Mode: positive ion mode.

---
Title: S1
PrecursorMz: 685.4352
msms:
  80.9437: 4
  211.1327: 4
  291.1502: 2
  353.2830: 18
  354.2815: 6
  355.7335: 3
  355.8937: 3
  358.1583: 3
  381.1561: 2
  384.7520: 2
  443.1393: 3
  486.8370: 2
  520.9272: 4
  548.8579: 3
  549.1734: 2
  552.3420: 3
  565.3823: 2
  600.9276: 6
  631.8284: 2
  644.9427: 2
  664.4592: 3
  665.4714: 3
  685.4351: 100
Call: Composition C42H63NaO4P+; not identified further. Another ion of the same compound would help confirm this. Observed at 11.1 min.

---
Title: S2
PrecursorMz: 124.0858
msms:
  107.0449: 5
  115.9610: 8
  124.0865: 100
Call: Ion formula probably C6H10N3+. This scan alone may not settle the call. Observed at 11.2 min.

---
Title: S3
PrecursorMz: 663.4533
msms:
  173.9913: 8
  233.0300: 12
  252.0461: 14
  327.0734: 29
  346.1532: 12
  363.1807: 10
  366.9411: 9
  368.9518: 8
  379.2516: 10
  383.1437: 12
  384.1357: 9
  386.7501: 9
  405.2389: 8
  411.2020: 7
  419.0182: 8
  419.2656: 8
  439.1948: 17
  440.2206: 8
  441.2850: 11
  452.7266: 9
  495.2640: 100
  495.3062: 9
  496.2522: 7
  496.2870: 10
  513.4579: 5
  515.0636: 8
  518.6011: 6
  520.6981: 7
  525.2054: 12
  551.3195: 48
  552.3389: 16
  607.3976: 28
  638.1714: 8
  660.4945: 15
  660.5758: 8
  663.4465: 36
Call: Ion C42H64O4P+, likely [M+H]+ of C42H63O4P; structure open. Some main peaks are unassigned, so the spectrum may be mixed. Observed at 11.3 min.

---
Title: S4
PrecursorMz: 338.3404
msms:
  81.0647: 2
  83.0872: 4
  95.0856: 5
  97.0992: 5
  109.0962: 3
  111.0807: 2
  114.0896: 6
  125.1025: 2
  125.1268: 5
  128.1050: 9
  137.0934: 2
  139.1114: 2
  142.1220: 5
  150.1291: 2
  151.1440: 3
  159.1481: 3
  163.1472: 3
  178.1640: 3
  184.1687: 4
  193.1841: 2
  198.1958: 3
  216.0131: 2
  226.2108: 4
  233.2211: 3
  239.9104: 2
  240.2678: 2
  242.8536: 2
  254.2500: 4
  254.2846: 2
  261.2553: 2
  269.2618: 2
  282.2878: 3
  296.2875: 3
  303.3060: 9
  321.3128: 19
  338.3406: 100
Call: Probably FA 22:1 amide, C22H43NO, as [M+H]+. Observed at 11.4 min.

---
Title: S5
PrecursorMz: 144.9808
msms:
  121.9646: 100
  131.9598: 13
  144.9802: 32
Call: Reads as inorganic or metal-containing ion. Confidence 0.80. Observed at 11.4 min.

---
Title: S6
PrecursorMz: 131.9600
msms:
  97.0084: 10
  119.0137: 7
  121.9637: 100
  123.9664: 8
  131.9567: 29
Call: Reads as inorganic or metal-containing ion. This scan alone may not settle the call. Confidence 0.75. Observed at 12.6 min.

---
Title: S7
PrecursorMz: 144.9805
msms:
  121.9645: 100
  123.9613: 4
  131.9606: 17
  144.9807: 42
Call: Reads as inorganic or metal-containing ion. This scan alone may not settle the call. Confidence 0.76. Observed at 12.7 min.

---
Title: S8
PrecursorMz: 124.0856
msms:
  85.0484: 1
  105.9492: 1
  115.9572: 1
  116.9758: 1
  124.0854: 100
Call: Ion formula probably C4H11N3Na+. This scan alone may not settle the call. Observed at 12.8 min.

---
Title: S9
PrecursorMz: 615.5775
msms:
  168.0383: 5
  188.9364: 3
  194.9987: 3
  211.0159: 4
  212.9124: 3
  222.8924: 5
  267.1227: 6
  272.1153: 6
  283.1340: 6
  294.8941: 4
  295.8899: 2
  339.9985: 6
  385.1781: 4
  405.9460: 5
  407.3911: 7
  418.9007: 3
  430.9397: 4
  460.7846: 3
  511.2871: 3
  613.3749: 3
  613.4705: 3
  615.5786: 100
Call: Ion formula probably C38H76N2NaO2+. Another ion of the same compound would help confirm this. Observed at 13.0 min.

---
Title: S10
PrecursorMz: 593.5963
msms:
  152.0777: 6
  169.9821: 4
  195.1029: 4
  223.0330: 5
  231.0181: 3
  252.2310: 3
  272.0560: 4
  282.2721: 4
  295.1565: 3
  309.3268: 14  # C20H41N2+
  310.3108: 100  # C20H40NO+
  311.3138: 13
  312.3156: 5
  327.3061: 7
  327.3365: 14  # C20H43N2O+
  328.3014: 4
  339.3375: 3
  362.7640: 3
  390.2306: 3
  400.7364: 3
  405.1159: 2
  459.2059: 2
  503.4042: 5
  533.3873: 3
  546.6431: 3
  548.9841: 4
  551.0659: 2
  589.8925: 3
  590.3951: 4
  593.5941: 21  # C38H77N2O2+ (precursor)
Call: Ion C38H77N2O2+, likely [M+H]+ of C38H76N2O2; structure open. This scan alone may not settle the call. Confidence 0.75. Observed at 13.0 min.
Structure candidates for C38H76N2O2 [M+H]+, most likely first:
CCCCCCCCCCCCCCCCCC(=O)NCCNC(=O)CCCCCCCCCCCCCCCCC 0.40
CC(C)CCCCCCCCCCCCCCC(=O)NCCNC(=O)CCCCCCCCCCCCCCC(C)C 0.05
none of these 0.55

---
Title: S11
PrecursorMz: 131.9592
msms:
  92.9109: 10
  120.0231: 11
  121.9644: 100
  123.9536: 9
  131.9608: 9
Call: Reads as inorganic or metal-containing ion. This scan alone may not settle the call. Confidence 0.76. Observed at 13.1 min.

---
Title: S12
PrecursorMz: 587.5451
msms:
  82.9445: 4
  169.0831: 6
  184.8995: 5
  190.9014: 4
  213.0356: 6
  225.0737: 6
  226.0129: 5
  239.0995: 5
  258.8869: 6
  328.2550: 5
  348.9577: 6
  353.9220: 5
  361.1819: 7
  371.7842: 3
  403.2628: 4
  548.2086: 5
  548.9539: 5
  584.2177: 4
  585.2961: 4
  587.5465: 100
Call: Composition C36H72N2NaO2+; not identified further. Another ion of the same compound would help confirm this. Observed at 13.1 min.

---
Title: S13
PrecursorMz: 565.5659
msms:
  151.0002: 1
  208.9107: 1
  281.2932: 11  # C18H37N2+
  282.2797: 35  # C18H36NO+
  283.2817: 7
  299.3053: 11  # C18H39N2O+
  300.2712: 1
  300.3076: 2
  301.3154: 1
  309.3268: 6  # C20H41N2+
  310.1764: 1
  310.3101: 31  # C20H40NO+
  311.3135: 5
  327.3367: 16  # C20H43N2O+
  328.3392: 2
  397.1822: 1
  523.9933: 1
  532.4824: 1
  534.3455: 1
  547.6318: 1
  565.5656: 100  # C36H73N2O2+ (precursor)
Call: [M+H]+ of C36H72N2O2; probably N-[2-(hexadecanoylamino)ethyl]octadecanamide, CCCCCCCCCCCCCCCCCC(=O)NCCNC(=O)CCCCCCCCCCCCCCC or a near isomer. Class: Fatty Acyls. Confidence 0.72. Observed at 13.1 min.
Structure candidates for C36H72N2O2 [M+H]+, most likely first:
N-[2-(hexadecanoylamino)ethyl]octadecanamide, CCCCCCCCCCCCCCCCCC(=O)NCCNC(=O)CCCCCCCCCCCCCCC 0.72
none of these 0.28

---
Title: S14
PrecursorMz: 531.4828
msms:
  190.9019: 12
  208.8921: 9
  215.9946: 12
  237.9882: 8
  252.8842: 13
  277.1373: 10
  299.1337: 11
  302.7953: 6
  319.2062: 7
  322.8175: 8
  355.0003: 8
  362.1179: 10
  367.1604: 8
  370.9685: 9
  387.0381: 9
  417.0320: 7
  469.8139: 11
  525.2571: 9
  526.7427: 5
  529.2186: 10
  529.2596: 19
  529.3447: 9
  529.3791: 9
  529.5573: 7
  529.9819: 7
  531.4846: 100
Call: Ion formula probably C32H64N2NaO2+. Another ion of the same compound would help confirm this. Some main peaks are unassigned, so the spectrum may be mixed. Observed at 13.3 min.

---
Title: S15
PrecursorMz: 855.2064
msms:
  167.0620: 4
  222.9395: 4
  225.0494: 8
  267.0098: 8  # C9H8NaO8+
  268.0761: 6
  268.9944: 8
  282.0739: 5
  283.0396: 5
  285.0105: 11
  297.0821: 8  # C10H17O10+
  298.0764: 4
  299.0611: 12  # C9H15O11+
  300.0601: 18
  327.9838: 4
  342.0129: 5
  342.7895: 5
  355.0702: 23
  355.9973: 7
  356.0677: 5
  357.0700: 22
  358.0698: 7
  359.0201: 10
  360.0156: 8
  361.0279: 8
  371.0952: 15
  372.1085: 12
  373.0994: 23
  374.0865: 5
  384.7341: 4
  430.0823: 6
  431.0927: 6
  443.2879: 4
  445.1171: 7
  588.9208: 5
  809.9855: 5
  855.2030: 100  # C42H40NaO18+ (precursor)
Call: Ion formula probably C42H40NaO18+. This scan alone may not settle the call. Confidence 0.77. Observed at 13.4 min.

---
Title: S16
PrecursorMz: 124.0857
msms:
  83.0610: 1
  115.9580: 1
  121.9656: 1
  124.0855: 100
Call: Ion formula probably C6H10N3+. This scan alone may not settle the call. Observed at 13.4 min.

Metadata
Source: Citrus sinensis
Mass spectrometer: maXis 4G
Preparation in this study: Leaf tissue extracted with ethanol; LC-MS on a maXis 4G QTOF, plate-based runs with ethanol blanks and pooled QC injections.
Extract: ethanol
Material: leaf
Strain: Valencia orange
Dataset: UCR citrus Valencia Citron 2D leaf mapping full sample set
